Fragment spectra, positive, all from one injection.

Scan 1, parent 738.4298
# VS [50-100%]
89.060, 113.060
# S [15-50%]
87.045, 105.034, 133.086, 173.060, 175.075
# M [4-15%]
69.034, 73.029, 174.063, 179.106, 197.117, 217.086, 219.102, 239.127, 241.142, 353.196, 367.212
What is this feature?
By mass alone: 113.060 C6H9O2+, 89.060 C4H9O2+, 87.045 C4H7O2+, 73.029 C3H5O2+, 69.034 C4H5O+. Often a marker: 89.060 (polyethylene glycol unit); isomers are possible. Eluted at 603 s.

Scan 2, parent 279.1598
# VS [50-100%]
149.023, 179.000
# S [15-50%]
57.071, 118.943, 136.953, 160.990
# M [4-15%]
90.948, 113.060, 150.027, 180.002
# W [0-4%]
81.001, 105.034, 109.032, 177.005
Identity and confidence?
By mass alone: 113.060 C6H9O2+, 57.071 C4H9+. Eluted at 604 s.

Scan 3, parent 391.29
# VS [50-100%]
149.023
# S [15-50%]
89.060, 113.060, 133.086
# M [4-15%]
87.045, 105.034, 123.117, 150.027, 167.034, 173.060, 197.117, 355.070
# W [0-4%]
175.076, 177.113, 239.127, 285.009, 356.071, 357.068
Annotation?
By mass alone: 113.060 C6H9O2+, 89.060 C4H9O2+, 87.045 C4H7O2+. Often a marker: 89.060 (polyethylene glycol unit); isomers are possible. Eluted at 604 s.

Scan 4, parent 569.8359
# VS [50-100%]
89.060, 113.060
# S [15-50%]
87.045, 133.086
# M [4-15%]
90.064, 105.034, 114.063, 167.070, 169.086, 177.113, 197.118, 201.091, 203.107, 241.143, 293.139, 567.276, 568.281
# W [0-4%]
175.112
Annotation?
By mass alone: 113.060 C6H9O2+, 89.060 C4H9O2+, 87.045 C4H7O2+. Often a marker: 89.060 (polyethylene glycol unit); isomers are possible. Eluted at 604 s.

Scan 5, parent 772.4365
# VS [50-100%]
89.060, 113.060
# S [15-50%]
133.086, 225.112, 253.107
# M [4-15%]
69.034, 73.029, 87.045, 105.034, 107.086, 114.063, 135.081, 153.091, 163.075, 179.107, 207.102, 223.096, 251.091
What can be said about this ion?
By mass alone: 113.060 C6H9O2+, 107.086 C8H11+, 89.060 C4H9O2+, 87.045 C4H7O2+, 73.029 C3H5O2+. Often a marker: 89.060 (polyethylene glycol unit); isomers are possible. Eluted at 604 s.

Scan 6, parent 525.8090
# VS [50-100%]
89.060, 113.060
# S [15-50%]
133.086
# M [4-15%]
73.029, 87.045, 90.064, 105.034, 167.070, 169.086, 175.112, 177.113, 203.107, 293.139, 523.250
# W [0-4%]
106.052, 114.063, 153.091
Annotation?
By mass alone: 113.060 C6H9O2+, 89.060 C4H9O2+, 87.045 C4H7O2+, 73.029 C3H5O2+. Often a marker: 89.060 (polyethylene glycol unit); isomers are possible. Eluted at 605 s.

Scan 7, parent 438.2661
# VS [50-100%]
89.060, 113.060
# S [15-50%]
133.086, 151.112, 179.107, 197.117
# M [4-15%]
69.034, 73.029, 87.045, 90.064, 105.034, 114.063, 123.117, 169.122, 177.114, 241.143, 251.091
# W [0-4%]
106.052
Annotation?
By mass alone: 123.117 C9H15+, 113.060 C6H9O2+, 89.060 C4H9O2+, 87.045 C4H7O2+, 73.029 C3H5O2+. Often a marker: 89.060 (polyethylene glycol unit); isomers are possible. Eluted at 606 s.

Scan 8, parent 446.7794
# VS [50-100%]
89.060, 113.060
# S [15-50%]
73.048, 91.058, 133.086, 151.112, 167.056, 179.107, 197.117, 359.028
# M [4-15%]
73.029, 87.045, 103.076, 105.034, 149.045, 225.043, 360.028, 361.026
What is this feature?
By mass alone: 113.060 C6H9O2+, 103.076 C5H11O2+, 89.060 C4H9O2+, 87.045 C4H7O2+, 73.029 C3H5O2+. Often a marker: 89.060 (polyethylene glycol unit); isomers are possible. Eluted at 608 s.

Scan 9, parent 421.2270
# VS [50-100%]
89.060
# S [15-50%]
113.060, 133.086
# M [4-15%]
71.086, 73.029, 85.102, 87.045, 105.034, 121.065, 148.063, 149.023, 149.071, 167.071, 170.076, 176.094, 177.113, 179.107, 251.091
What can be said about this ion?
By mass alone: 148.063 C6H6N5+, 121.065 C8H9O+, 113.060 C6H9O2+, 89.060 C4H9O2+, 87.045 C4H7O2+, 85.102 C6H13+, 73.029 C3H5O2+, 71.086 C5H11+. Often a marker: 89.060 (polyethylene glycol unit); isomers are possible. Eluted at 608 s.

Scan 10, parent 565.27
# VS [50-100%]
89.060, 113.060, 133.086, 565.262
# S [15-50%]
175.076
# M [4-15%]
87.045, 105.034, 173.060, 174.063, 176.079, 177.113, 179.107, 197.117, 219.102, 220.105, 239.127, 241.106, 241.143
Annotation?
By mass alone: 113.060 C6H9O2+, 89.060 C4H9O2+, 87.045 C4H7O2+. Often a marker: 89.060 (polyethylene glycol unit); isomers are possible. Eluted at 608 s.

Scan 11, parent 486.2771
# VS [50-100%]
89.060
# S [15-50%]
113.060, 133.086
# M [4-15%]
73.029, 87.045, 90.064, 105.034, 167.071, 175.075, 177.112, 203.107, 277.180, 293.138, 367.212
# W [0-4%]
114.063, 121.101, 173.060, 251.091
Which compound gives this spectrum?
By mass alone: 113.060 C6H9O2+, 89.060 C4H9O2+, 87.045 C4H7O2+, 73.029 C3H5O2+. Often a marker: 89.060 (polyethylene glycol unit); isomers are possible. Eluted at 609 s.

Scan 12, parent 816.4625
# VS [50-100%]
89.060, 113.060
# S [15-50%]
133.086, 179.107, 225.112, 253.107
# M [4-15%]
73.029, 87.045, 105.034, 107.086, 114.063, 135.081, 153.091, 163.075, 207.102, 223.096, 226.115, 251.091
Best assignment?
By mass alone: 113.060 C6H9O2+, 107.086 C8H11+, 89.060 C4H9O2+, 87.045 C4H7O2+, 73.029 C3H5O2+. Often a marker: 89.060 (polyethylene glycol unit); isomers are possible. Eluted at 610 s.

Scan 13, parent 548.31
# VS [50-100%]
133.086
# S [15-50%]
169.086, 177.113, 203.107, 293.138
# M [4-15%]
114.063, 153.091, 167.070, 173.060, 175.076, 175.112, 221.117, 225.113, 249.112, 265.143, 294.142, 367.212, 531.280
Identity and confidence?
Not annotated. Eluted at 610 s.

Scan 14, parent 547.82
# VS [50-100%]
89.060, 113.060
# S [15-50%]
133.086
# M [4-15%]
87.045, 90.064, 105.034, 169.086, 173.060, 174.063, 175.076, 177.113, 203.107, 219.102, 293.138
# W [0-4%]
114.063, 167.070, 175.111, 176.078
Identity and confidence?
By mass alone: 113.060 C6H9O2+, 89.060 C4H9O2+, 87.045 C4H7O2+. Often a marker: 89.060 (polyethylene glycol unit); isomers are possible. Eluted at 611 s.

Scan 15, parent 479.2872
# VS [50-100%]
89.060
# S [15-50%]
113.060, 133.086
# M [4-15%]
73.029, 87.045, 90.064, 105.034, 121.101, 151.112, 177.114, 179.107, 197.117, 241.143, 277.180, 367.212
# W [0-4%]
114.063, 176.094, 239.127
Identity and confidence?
By mass alone: 121.101 C9H13+, 113.060 C6H9O2+, 89.060 C4H9O2+, 87.045 C4H7O2+, 73.029 C3H5O2+. Often a marker: 89.060 (polyethylene glycol unit); isomers are possible. Eluted at 611 s.

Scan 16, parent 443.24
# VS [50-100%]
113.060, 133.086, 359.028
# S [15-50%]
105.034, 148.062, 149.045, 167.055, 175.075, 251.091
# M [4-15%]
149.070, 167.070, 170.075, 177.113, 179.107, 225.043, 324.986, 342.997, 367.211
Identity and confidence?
By mass alone: 148.062 C6H6N5+, 113.060 C6H9O2+. Eluted at 611 s.

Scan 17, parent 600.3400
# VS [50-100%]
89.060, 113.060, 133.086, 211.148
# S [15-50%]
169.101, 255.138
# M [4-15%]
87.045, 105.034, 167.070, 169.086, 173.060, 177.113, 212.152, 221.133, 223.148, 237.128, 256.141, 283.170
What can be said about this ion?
By mass alone: 113.060 C6H9O2+, 89.060 C4H9O2+, 87.045 C4H7O2+. Often a marker: 89.060 (polyethylene glycol unit); isomers are possible. Eluted at 611 s.

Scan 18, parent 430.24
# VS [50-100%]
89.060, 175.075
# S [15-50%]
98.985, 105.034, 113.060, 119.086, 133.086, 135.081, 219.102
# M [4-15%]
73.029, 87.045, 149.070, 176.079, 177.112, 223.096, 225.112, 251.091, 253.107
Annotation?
By mass alone: 119.086 C9H11+, 113.060 C6H9O2+, 89.060 C4H9O2+, 87.045 C4H7O2+, 73.029 C3H5O2+. Often a marker: 89.060 (polyethylene glycol unit); isomers are possible. Eluted at 612 s.

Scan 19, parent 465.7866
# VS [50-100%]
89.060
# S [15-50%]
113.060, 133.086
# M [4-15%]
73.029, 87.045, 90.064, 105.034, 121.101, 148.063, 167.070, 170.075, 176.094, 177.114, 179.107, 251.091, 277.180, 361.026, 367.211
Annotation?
By mass alone: 148.063 C6H6N5+, 113.060 C6H9O2+, 89.060 C4H9O2+, 87.045 C4H7O2+, 73.029 C3H5O2+. Often a marker: 89.060 (polyethylene glycol unit); isomers are possible. Eluted at 612 s.

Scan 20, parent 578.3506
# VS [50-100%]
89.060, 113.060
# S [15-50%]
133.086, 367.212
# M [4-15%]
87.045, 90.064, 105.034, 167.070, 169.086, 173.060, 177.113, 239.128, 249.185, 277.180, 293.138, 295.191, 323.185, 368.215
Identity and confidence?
By mass alone: 113.060 C6H9O2+, 89.060 C4H9O2+, 87.045 C4H7O2+. Often a marker: 89.060 (polyethylene glycol unit); isomers are possible. Eluted at 612 s.

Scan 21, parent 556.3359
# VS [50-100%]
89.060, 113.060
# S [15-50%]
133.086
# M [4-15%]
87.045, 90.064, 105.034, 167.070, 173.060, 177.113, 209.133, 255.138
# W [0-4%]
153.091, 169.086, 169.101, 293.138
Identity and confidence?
By mass alone: 113.060 C6H9O2+, 89.060 C4H9O2+, 87.045 C4H7O2+. Often a marker: 89.060 (polyethylene glycol unit); isomers are possible. Eluted at 613 s.

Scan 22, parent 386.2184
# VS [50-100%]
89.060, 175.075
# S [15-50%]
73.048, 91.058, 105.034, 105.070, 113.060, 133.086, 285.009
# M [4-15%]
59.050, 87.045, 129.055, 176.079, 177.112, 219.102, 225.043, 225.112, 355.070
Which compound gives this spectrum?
By mass alone: 129.055 C6H9O3+, 113.060 C6H9O2+, 105.070 C8H9+, 89.060 C4H9O2+, 87.045 C4H7O2+, 59.050 C3H7O+. Often a marker: 89.060 (polyethylene glycol unit); isomers are possible. Eluted at 613 s.

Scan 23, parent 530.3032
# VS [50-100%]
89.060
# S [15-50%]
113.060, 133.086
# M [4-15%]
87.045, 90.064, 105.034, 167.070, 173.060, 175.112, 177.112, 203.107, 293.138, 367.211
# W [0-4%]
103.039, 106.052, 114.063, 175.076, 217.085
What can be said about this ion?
By mass alone: 113.060 C6H9O2+, 89.060 C4H9O2+, 87.045 C4H7O2+. Often a marker: 89.060 (polyethylene glycol unit); isomers are possible. Eluted at 613 s.

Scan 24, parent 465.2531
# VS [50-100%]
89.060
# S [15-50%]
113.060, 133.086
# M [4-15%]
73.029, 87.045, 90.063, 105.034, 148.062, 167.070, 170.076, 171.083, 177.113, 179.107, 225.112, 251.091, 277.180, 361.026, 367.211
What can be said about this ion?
By mass alone: 148.062 C6H6N5+, 113.060 C6H9O2+, 89.060 C4H9O2+, 87.045 C4H7O2+, 73.029 C3H5O2+. Often a marker: 89.060 (polyethylene glycol unit); isomers are possible. Eluted at 613 s.

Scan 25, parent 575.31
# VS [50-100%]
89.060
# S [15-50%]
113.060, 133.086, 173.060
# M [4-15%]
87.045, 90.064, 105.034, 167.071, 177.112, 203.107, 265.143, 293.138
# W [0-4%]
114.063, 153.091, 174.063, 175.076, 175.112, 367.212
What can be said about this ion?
By mass alone: 113.060 C6H9O2+, 89.060 C4H9O2+, 87.045 C4H7O2+. Often a marker: 89.060 (polyethylene glycol unit); isomers are possible. Eluted at 613 s.

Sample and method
Source: Theonella swinhoei
Instrument: Q Exactive
Preparation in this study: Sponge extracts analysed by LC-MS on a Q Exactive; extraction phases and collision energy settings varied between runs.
Project: Theonella swinhoei (white chemotype)
